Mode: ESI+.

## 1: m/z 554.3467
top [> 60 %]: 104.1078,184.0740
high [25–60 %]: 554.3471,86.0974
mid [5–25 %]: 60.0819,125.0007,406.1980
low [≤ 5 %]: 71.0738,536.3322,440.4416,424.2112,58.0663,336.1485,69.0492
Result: Tentatively the lipid PC 18:0;O (C26H52NO9P, [M+H]+). Confidence 0.92. Retention time: 8.4 min.
Assigned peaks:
60.0819 C3H10N+
86.0974 C5H12N+
104.1078 C5H14NO+
125.0007 C2H6O4P+
184.0740 C5H15NO4P+
424.2112 C18H35NO8P+ (loss of C8H18O)
554.3471 C26H53NO9P+ precursor

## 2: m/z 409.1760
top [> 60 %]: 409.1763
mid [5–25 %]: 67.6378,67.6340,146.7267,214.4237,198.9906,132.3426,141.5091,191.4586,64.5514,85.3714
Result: Tentative composition C21H26N2NaO5+. This ion alone may not settle the call. Retention time: 8.8 min.

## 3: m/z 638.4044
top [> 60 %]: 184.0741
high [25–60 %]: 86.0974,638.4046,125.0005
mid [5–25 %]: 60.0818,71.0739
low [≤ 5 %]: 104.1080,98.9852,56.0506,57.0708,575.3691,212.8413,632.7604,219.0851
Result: Tentatively the lipid PC 23:1;O2 (C31H60NO10P, [M+H]+). Confidence 0.64. Retention time: 11.9 min.
Assigned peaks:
60.0818 C3H10N+
86.0974 C5H12N+
125.0005 C2H6O4P+
184.0741 C5H15NO4P+
638.4046 C31H61NO10P+ precursor

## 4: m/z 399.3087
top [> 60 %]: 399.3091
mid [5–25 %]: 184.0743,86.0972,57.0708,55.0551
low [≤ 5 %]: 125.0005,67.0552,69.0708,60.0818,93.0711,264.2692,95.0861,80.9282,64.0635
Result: By mass alone: 95.0861 C7H11+, 93.0711 C7H9+, 86.0972 C5H12N+, 69.0708 C5H9+, 67.0552 C5H7+, 60.0818 C3H10N+, 57.0708 C4H9+, 55.0551 C4H7+. Retention time: 13.9 min.

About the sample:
Source: Mus musculus domesticus
Mass spectrometer: Q Exactive
Material: serum
Title: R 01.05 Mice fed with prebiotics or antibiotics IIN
